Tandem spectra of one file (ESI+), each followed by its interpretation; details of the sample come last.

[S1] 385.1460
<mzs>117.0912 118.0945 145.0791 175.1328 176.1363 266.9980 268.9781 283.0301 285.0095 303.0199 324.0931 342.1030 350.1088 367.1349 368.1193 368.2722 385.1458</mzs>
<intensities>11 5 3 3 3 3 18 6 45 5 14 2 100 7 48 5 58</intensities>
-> Best ion formula, uncertain: C16H26NaO9+. A better scan would help confirm this. Retention time: 6.2 min.

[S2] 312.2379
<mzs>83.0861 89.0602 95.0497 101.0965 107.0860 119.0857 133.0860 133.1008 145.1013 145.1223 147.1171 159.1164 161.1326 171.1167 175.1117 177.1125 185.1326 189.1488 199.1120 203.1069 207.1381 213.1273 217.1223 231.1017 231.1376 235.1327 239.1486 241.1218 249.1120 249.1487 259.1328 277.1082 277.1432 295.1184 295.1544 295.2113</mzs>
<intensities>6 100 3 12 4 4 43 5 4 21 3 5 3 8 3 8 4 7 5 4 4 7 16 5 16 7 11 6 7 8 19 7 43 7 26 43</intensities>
<ann>"C6H11+" "C4H9O2+" "" "C6H13O+" "" "C9H11+" "C6H13O3+" "C10H13+" "" "C8H17O2+" "" "C12H15+" "" "C13H15+" "" "" "" "" "" "" "" "" "" "" "" "" "C10H23O6+" "" "" "" "" "" "" "" "" "C14H31O6+"</ann>
-> Tentatively 2-[2-[2-[2-(2-butoxyethoxy)ethoxy]ethoxy]ethoxy]ethanol, CCCCOCCOCCOCCOCCOCCO (C14H30O6, [M+NH4]+). Likely class: Organooxygen compounds. Estimated probability 0.62. Retention time: 5.9 min.
Structure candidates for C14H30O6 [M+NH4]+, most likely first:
2-[2-[2-[2-(2-butoxyethoxy)ethoxy]ethoxy]ethoxy]ethanol, CCCCOCCOCCOCCOCCOCCO 0.62
not listed 0.38

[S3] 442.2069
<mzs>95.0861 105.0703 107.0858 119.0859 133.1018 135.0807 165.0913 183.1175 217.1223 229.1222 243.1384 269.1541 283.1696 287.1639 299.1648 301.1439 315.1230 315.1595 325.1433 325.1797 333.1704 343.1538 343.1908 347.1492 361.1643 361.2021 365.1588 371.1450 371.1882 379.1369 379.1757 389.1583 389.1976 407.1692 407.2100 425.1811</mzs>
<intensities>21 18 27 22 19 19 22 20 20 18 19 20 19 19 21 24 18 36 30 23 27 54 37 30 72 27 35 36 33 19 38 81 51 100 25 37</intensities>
<ann>"C7H11+" "C8H9+" "C8H11+" "C9H11+" "C10H13+" "C9H11O+" "C10H13O2+" "C14H15+" "C14H17O2+" "C15H17O2+" "C16H19O2+" "C18H21O2+" "C19H23O2+" "C18H23O3+" "C19H23O3+" "C18H21O4+" "C18H19O5+" "C19H23O4+" "C20H21O4+" "" "C19H25O5+" "C20H23O5+" "" "C19H23O6+" "C20H25O6+" "" "C19H25O7+" "" "" "" "C20H27O7+" "" "" "" "" "C21H29O9+"</ann>
-> Ion C21H32NO9+, likely [M+NH4]+ of C21H28O9; structure open. Estimated probability 0.94. Retention time: 6.0 min.

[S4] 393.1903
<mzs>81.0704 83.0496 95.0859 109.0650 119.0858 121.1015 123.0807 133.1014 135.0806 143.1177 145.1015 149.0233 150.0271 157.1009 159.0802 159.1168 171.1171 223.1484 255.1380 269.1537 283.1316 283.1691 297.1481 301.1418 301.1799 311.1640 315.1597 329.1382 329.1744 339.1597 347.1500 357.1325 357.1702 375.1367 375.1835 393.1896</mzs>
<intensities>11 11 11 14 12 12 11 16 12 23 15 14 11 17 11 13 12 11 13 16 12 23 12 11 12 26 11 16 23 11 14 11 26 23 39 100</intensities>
<ann>"C6H9+" "C5H7O+" "C7H11+" "C7H9O+" "C9H11+" "C9H13+" "C8H11O+" "C10H13+" "C9H11O+" "" "C11H13+" "C8H5O3+" "" "C12H13+" "C11H11O+" "C12H15+" "C13H15+" "C17H19+" "C17H19O2+" "C18H21O2+" "" "C19H23O2+" "C19H21O3+" "" "C19H25O3+" "C20H23O3+" "C19H23O4+" "C19H21O5+" "C20H25O4+" "C21H23O4+" "C19H23O6+" "" "C21H25O5+" "" "" "precursor"</ann>
-> Ion C21H29O7+, likely [M+H]+ of C21H28O7; structure open. Likely class: Prenol lipids. Estimated probability 0.78. Retention time: 6.1 min.

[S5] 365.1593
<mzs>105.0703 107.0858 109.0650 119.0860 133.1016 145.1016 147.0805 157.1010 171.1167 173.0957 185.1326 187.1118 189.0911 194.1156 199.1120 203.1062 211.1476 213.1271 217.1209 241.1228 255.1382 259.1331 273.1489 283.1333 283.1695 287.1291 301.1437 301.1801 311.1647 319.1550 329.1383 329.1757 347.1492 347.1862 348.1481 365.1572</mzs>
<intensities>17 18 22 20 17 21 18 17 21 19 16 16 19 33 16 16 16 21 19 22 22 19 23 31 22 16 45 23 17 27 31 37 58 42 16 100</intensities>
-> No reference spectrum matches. Formula: undetermined. Mass differences fit H2O to 347.1492, 2 H2O to 329.1383, CH2O2 to 319.1550, CH2O2 + H2O to 301.1437. Low-mass fragments fit 171.1167 C13H15+, 157.1010 C12H13+, 145.1016 C11H13+, 133.1016 C10H13+, 119.0860 C9H11+, 109.0650 C7H9O+, 107.0858 C8H11+, 105.0703 C8H9+. Retention time: 5.9 min.

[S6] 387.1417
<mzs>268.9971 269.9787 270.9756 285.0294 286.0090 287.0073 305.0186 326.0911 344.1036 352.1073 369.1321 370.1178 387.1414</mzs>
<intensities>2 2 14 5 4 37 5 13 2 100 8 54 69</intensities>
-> Best ion formula, uncertain: C19H24NaO7+. Another ion of the same compound would help confirm this. Retention time: 6.2 min.

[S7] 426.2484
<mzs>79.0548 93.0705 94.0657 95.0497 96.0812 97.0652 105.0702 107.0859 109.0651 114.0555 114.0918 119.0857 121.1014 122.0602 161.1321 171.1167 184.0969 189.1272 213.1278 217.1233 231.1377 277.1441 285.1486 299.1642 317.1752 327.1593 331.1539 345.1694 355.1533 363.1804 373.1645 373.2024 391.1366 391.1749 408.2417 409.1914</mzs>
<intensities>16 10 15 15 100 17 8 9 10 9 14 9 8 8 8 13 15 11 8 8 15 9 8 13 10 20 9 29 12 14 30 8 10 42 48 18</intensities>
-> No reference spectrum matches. Formula: undetermined. Low-mass fragments fit 171.1167 C13H15+, 122.0602 C7H8NO+, 121.1014 C9H13+, 119.0857 C9H11+, 114.0918 C6H12NO+, 114.0555 C5H8NO2+, 109.0651 C7H9O+, 107.0859 C8H11+, 105.0702 C8H9+, 97.0652 C6H9O+, 96.0812 C6H10N+, 95.0497 C6H7O+, 94.0657 C6H8N+, 93.0705 C7H9+, 79.0548 C6H7+. Retention time: 6.1 min.

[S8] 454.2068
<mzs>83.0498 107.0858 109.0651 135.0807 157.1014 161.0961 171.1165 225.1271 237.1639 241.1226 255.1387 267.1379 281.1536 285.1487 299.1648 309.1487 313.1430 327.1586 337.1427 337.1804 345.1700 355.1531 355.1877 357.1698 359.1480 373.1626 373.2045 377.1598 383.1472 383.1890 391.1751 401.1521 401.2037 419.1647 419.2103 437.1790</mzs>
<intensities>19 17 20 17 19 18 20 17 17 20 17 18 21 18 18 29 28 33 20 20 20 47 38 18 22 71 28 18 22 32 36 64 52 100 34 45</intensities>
<ann>"C5H7O+" "C8H11+" "C7H9O+" "C9H11O+" "C12H13+" "C11H13O+" "C13H15+" "C16H17O+" "C18H21+" "C16H17O2+" "C17H19O2+" "" "C19H21O2+" "C18H21O3+" "C19H23O3+" "C20H21O3+" "C19H21O4+" "C20H23O4+" "" "" "C20H25O5+" "" "" "C21H25O5+" "" "" "" "C20H25O7+" "" "" "C21H27O7+" "" "C19H31NO8+•" "" "" ""</ann>
-> The ion is C22H32NO9+. Estimated probability 1.00. Retention time: 6.1 min.

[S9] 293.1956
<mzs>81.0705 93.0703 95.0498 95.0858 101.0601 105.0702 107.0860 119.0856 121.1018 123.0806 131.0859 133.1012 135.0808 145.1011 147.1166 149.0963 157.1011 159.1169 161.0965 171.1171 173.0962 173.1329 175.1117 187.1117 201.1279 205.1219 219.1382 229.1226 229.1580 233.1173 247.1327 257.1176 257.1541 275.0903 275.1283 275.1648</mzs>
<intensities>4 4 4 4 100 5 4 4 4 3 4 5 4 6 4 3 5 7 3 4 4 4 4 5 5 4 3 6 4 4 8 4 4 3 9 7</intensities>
<ann>"" "" "" "" "C5H9O2+" "C8H9+" "C8H11+" "C9H11+" "" "" "C10H11+" "C10H13+" "C9H11O+" "C11H13+" "" "" "C12H13+" "C12H15+" "" "" "" "C13H17+" "C12H15O+" "" "" "C13H17O2+" "" "" "" "" "" "" "" "" "" ""</ann>
-> Ion C14H29O6+, likely [M+H]+ of C14H28O6; structure open. Estimated probability 0.89. Retention time: 6.2 min.

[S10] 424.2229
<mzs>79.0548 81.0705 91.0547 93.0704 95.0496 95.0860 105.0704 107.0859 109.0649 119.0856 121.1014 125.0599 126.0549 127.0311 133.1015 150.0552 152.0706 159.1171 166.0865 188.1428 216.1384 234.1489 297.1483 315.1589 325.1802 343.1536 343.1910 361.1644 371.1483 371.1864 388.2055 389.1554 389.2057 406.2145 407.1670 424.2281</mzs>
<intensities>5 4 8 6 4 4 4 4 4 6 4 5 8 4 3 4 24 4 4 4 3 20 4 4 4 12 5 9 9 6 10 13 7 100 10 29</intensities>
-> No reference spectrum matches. Formula: undetermined. Low-mass fragments fit 152.0706 C8H10NO2+, 126.0549 C6H8NO2+, 119.0856 C9H11+, 93.0704 C7H9+, 91.0547 C7H7+, 79.0548 C6H7+. Retention time: 6.2 min.

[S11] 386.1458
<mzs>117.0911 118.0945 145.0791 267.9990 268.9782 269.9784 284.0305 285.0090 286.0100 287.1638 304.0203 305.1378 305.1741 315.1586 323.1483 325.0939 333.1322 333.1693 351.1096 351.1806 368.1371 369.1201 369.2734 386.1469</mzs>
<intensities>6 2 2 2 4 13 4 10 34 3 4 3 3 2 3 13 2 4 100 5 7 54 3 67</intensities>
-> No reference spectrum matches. Formula: undetermined. Mass differences fit NH3 to 369.1201, H2O + NH3 to 351.1096. Low-mass fragments fit 117.0911 C6H13O2+. Retention time: 6.3 min.

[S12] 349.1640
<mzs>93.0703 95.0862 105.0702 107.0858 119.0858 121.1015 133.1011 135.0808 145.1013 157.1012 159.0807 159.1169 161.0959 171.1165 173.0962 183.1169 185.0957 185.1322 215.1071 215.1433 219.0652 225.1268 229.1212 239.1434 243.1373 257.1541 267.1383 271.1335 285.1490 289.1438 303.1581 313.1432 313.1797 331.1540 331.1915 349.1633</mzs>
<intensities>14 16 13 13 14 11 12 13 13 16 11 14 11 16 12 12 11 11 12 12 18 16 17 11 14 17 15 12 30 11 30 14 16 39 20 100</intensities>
<ann>"C7H9+" "C7H11+" "C8H9+" "C8H11+" "C9H11+" "C9H13+" "C10H13+" "C9H11O+" "C11H13+" "C12H13+" "C11H11O+" "C12H15+" "C11H13O+" "C13H15+" "C12H13O+" "C14H15+" "C13H13O+" "C14H17+" "C14H15O2+" "C15H19O+" "C12H11O4+" "C16H17O+" "" "C17H19O+" "" "C17H21O2+" "C18H19O2+" "C17H19O3+" "C18H21O3+" "C17H21O4+" "" "C19H21O4+" "" "C19H23O5+" "" "precursor"</ann>
-> Ion C19H25O6+, likely [M+H]+ of C19H24O6; structure open. Estimated probability 0.87. Retention time: 6.0 min.

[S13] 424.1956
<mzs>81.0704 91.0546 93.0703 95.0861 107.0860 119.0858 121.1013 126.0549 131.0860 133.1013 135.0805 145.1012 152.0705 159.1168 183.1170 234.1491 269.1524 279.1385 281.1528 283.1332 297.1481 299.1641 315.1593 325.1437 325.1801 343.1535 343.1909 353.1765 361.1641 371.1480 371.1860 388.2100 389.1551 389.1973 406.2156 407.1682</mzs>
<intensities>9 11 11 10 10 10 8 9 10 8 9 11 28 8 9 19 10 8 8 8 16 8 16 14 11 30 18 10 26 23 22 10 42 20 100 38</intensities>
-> The ion is C21H30NO8+. Retention time: 6.1 min.

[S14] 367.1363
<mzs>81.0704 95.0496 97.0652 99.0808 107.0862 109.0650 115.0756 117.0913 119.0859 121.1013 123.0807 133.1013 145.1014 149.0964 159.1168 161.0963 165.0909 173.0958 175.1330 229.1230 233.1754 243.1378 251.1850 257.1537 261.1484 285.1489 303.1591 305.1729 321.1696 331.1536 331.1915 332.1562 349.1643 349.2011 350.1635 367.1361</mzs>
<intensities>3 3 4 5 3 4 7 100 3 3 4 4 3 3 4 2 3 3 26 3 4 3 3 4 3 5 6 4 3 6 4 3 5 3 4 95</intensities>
<ann>"" "" "C6H9O+" "C6H11O+" "" "" "C6H11O2+" "C6H13O2+" "" "" "" "" "" "" "" "" "" "" "C9H19O3+" "" "" "" "" "" "" "" "" "" "" "" "" "" "" "" "" "precursor"</ann>
-> Best ion formula, uncertain: C16H24NaO8+. Another ion of the same compound would help confirm this. Estimated probability 0.87. Retention time: 6.3 min.

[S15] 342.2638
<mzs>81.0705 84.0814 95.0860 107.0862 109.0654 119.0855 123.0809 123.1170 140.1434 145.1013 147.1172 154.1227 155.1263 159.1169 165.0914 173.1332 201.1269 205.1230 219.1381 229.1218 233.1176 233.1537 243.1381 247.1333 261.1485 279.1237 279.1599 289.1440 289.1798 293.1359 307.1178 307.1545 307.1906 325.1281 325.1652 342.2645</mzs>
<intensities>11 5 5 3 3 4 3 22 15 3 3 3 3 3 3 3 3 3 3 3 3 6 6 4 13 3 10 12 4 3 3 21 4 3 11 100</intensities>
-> Best ion formula, uncertain: C19H36NO4+. Retention time: 6.3 min.

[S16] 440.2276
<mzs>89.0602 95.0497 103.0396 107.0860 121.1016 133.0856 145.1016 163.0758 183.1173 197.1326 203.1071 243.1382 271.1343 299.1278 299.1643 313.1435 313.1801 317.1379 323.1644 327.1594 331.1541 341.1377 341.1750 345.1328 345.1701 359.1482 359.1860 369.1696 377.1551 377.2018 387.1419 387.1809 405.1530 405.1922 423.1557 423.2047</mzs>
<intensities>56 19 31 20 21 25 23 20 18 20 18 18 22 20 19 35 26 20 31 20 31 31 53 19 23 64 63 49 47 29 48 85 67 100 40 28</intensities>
<ann>"C4H9O2+" "C6H7O+" "C4H7O3+" "C8H11+" "C9H13+" "C6H13O3+" "C11H13+" "C10H11O2+" "C14H15+" "C15H17+" "C13H15O2+" "C16H19O2+" "" "" "C19H23O3+" "C19H21O4+" "C20H25O3+" "" "C21H23O3+" "C20H23O4+" "C19H23O5+" "" "C21H25O4+" "C19H21O6+" "C20H25O5+" "" "C21H27O5+" "C22H25O5+" "" "" "" "C22H27O6+" "" "C22H29O7+" "" ""</ann>
-> Ion C22H34NO8+, likely [M+NH4]+ of C22H30O8; structure open. Estimated probability 0.90. Retention time: 6.1 min.

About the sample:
Source given for the study: environmental samples
Mass spectrometer: Q Exactive
This injection: depth (m): 10; material: seawater dissolved organic matter; method: C18 reverse phase, Q Exactive; setting: reef; extract: solid phase extraction (PPL), methanol elution
Data set: DOM samples from Aruba 2019
